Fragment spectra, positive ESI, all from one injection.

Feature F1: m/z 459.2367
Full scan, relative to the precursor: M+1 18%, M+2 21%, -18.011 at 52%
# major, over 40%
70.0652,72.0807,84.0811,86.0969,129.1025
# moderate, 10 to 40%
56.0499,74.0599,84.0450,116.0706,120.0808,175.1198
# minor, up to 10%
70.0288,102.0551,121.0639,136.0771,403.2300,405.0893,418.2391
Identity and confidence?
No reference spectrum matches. Ranked ion formulas (unconfirmed): C20H36N4O6P+ (score 0.72, explains 80%). Top candidate: [M+H]+ of C20H35N4O6P. Under C20H36N4O6P+: assigned ions: 175.1198 C6H15N4O2+, 129.1025 C6H13N2O+, 120.0808 C8H10N+, 116.0706 C5H10NO2+, 102.0551 C4H8NO2+, 86.0969 C5H12N+, 84.0811 C5H10N+, 84.0450 C4H6NO+, 74.0599 C3H8NO+, 72.0807 C4H10N+, 70.0652 C4H8N+, 70.0288 C3H4NO+, 56.0499 C3H6N+. Observed at 7.3 min. Energy setting: 30.

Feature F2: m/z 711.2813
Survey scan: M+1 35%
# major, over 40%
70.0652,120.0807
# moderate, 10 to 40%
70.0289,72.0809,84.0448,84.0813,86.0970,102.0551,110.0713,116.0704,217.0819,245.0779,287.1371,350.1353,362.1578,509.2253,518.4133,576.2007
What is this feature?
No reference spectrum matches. No confident formula. Small ions: 120.0807 C8H10N+, 116.0704 C5H10NO2+, 110.0713 C5H8N3+, 102.0551 C4H8NO2+, 86.0970 C5H12N+, 84.0813 C5H10N+, 84.0448 C4H6NO+, 72.0809 C4H10N+, 70.0652 C4H8N+, 70.0289 C3H4NO+. Observed at 7.3 min. Energy setting: 30.

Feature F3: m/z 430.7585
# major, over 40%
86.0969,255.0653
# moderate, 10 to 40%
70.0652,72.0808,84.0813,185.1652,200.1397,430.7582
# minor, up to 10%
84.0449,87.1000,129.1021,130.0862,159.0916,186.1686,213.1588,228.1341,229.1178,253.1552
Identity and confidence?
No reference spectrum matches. No confident formula. Small ions: 159.0916 C10H11N2+, 130.0862 C6H12NO2+, 129.1021 C6H13N2O+, 86.0969 C5H12N+, 84.0813 C5H10N+, 84.0449 C4H6NO+, 72.0808 C4H10N+, 70.0652 C4H8N+. Observed at 7.3 min. Energy setting: 30.

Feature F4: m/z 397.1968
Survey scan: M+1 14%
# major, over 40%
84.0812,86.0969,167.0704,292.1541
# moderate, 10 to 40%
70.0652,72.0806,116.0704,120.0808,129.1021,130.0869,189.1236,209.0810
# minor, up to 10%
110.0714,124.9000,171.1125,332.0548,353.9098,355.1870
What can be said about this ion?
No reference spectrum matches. Ranked ion formulas (unconfirmed): C19H29N2O7+ (score 0.75, explains 81%). Top candidate: [M+H]+ of C19H28N2O7. Under C19H29N2O7+: main product ions: 355.1870 C17H27N2O6+, 292.1541 C16H22NO4+, 209.0810 C11H13O4+, 189.1236 C8H17N2O3+, 171.1125 C8H15N2O2+, 167.0704 C9H11O3+, 130.0869 C6H12NO2+, 129.1021 C6H13N2O+, 120.0808 C8H10N+, 116.0704 C5H10NO2+, 86.0969 C5H12N+, 84.0812 C5H10N+, 72.0806 C4H10N+, 70.0652 C4H8N+. Observed at 7.4 min. Energy setting: 30.

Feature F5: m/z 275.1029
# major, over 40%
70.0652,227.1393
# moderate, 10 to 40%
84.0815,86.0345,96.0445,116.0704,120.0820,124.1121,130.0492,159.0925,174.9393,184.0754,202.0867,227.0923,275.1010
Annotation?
Likely formula C14H14N2O4 ([M+H]+, ion C14H15N2O4+). This scan alone may not settle the call. The spectrum may be mixed. Observed at 7.4 min. Energy setting: 30.
Peak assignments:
- 70.0652: C4H8N+
- 84.0815: C5H10N+
- 96.0445: C5H6NO+
- 116.0704: C5H10NO2+
- 130.0492: C5H8NO3+
- 159.0925: C10H11N2+
- 184.0754: C12H10NO+ loss of C2H5NO3
- 202.0867: C12H12NO2+ loss of C2H3NO2
- 275.1010: C14H15N2O4+ (precursor)
Structure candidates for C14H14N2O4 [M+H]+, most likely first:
- CC1(C(=O)O)NC(C(=O)O)Cc2c1[nH]c1ccccc21 (0.28)
- O=C(O)CC1NC(C(=O)O)Cc2c1[nH]c1ccccc21 (in silico) (0.08)
- none of these (0.64)

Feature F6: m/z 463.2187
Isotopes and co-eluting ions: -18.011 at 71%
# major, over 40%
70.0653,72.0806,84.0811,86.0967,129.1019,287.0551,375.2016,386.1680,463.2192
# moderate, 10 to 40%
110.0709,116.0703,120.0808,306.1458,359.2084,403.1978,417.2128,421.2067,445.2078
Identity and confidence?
Tentative composition C25H32N2NaO5+. Another ion of the same compound would help confirm this. Observed at 7.4 min. Energy setting: 30.
Peak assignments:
- 70.0653: C4H8N+
- 72.0806: C4H10N+
- 84.0811: C5H10N+
- 86.0967: C5H12N+
- 116.0703: C5H10NO2+
- 120.0808: C8H10N+
- 129.1019: C6H13N2O+
- 306.1458: C18H21NNaO2+
- 359.2084: C21H29NO4+•
- 463.2192: C25H32N2NaO5+ (precursor)

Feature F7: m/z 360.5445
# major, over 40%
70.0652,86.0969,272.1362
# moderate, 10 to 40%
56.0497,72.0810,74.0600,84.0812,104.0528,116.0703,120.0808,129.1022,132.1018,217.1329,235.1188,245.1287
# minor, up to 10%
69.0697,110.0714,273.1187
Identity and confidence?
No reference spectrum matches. No confident formula. Small ions: 132.1018 C6H14NO2+, 129.1022 C6H13N2O+, 120.0808 C8H10N+, 116.0703 C5H10NO2+, 110.0714 C5H8N3+, 86.0969 C5H12N+, 84.0812 C5H10N+, 74.0600 C3H8NO+, 72.0810 C4H10N+, 70.0652 C4H8N+, 69.0697 C5H9+, 56.0497 C3H6N+. The spectrum may be mixed. Observed at 7.5 min. Energy setting: 30.

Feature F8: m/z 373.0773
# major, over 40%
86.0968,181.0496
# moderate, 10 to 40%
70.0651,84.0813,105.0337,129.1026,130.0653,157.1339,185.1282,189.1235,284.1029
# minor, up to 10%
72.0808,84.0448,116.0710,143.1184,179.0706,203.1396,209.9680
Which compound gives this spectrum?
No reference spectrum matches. No confident formula. Small ions: 157.1339 C8H17N2O+, 143.1184 C7H15N2O+, 130.0653 C9H8N+, 129.1026 C6H13N2O+, 116.0710 C5H10NO2+, 86.0968 C5H12N+, 84.0813 C5H10N+, 84.0448 C4H6NO+, 72.0808 C4H10N+, 70.0651 C4H8N+. The spectrum may be mixed. Observed at 7.6 min. Energy setting: 30.

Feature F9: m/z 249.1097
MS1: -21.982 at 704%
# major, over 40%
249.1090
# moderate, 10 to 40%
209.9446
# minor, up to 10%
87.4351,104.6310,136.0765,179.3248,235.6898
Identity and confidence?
Tentative composition C12H18NaO4+. This scan alone may not settle the call. Observed at 7.6 min. Energy setting: 30.

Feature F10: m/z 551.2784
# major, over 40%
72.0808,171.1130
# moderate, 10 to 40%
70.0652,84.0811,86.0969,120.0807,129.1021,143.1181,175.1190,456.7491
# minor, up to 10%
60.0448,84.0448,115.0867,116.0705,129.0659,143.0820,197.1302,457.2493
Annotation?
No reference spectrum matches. No confident formula. Small ions: 171.1130 C8H15N2O2+, 143.1181 C7H15N2O+, 143.0820 C6H11N2O2+, 129.1021 C6H13N2O+, 129.0659 C5H9N2O2+, 120.0807 C8H10N+, 116.0705 C5H10NO2+, 115.0867 C5H11N2O+, 86.0969 C5H12N+, 84.0811 C5H10N+, 84.0448 C4H6NO+, 72.0808 C4H10N+, 70.0652 C4H8N+, 60.0448 C2H6NO+. The spectrum may be mixed. Observed at 7.6 min. Energy setting: 30.

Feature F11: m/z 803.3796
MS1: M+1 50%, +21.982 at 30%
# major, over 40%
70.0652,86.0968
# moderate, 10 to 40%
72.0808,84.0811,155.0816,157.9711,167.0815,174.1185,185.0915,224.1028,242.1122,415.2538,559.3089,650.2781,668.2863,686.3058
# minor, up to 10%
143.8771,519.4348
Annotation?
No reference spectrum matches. No confident formula. Small ions: 167.0815 C8H11N2O2+, 155.0816 C7H11N2O2+, 86.0968 C5H12N+, 84.0811 C5H10N+, 72.0808 C4H10N+, 70.0652 C4H8N+. Observed at 7.7 min. Energy setting: 30.

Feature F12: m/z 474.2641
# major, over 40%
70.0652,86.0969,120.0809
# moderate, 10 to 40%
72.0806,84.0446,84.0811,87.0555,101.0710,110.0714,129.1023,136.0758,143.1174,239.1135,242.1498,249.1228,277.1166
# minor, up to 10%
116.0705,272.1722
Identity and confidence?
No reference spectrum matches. No confident formula. Small ions: 136.0758 C8H10NO+, 129.1023 C6H13N2O+, 120.0809 C8H10N+, 116.0705 C5H10NO2+, 110.0714 C5H8N3+, 101.0710 C4H9N2O+, 87.0555 C3H7N2O+, 86.0969 C5H12N+, 84.0811 C5H10N+, 84.0446 C4H6NO+, 72.0806 C4H10N+, 70.0652 C4H8N+. The spectrum may be mixed. Observed at 7.7 min. Energy setting: 30.

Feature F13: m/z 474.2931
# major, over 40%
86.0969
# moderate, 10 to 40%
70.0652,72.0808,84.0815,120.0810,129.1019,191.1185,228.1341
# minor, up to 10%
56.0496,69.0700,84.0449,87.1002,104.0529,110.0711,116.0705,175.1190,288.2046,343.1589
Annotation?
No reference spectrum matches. No confident formula. Small ions: 129.1019 C6H13N2O+, 120.0810 C8H10N+, 116.0705 C5H10NO2+, 110.0711 C5H8N3+, 86.0969 C5H12N+, 84.0449 C4H6NO+, 72.0808 C4H10N+, 70.0652 C4H8N+, 69.0700 C5H9+, 56.0496 C3H6N+. Observed at 7.7 min. Energy setting: 30.

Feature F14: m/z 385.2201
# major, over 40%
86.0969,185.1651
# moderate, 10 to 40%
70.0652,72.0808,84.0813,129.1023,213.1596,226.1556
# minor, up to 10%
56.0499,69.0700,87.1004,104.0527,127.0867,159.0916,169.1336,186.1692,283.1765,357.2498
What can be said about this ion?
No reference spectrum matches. No confident formula. Small ions: 169.1336 C9H17N2O+, 159.0916 C10H11N2+, 129.1023 C6H13N2O+, 127.0867 C6H11N2O+, 86.0969 C5H12N+, 84.0813 C5H10N+, 72.0808 C4H10N+, 70.0652 C4H8N+, 69.0700 C5H9+. Observed at 7.7 min. Energy setting: 30.

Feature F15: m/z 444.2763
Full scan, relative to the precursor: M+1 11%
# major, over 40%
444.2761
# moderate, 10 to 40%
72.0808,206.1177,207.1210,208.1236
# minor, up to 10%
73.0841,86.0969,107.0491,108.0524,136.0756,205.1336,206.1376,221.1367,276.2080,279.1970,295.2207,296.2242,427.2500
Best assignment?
Tentative composition C25H36N3O4+. The selected precursor is its M+2 isotope peak. Observed at 7.8 min. Energy setting: 30.

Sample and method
Mass spectrometer: Thermo Q Exactive Orbitrap
Study design: Mouse intestinal contents were profiled by untargeted metabolomics to see how enterotoxigenic Bacteroides fragilis and its toxin BFT change the gut metabolome.
Preparation in this study: Intestinal contents lysed in acetonitrile/methanol/ammonium bicarbonate, proteins precipitated with methanol, dried and reconstituted; RPLC positive mode on Hypersil Gold C18, Q Exactive HF Orbitrap, 30 min gradient.
Sample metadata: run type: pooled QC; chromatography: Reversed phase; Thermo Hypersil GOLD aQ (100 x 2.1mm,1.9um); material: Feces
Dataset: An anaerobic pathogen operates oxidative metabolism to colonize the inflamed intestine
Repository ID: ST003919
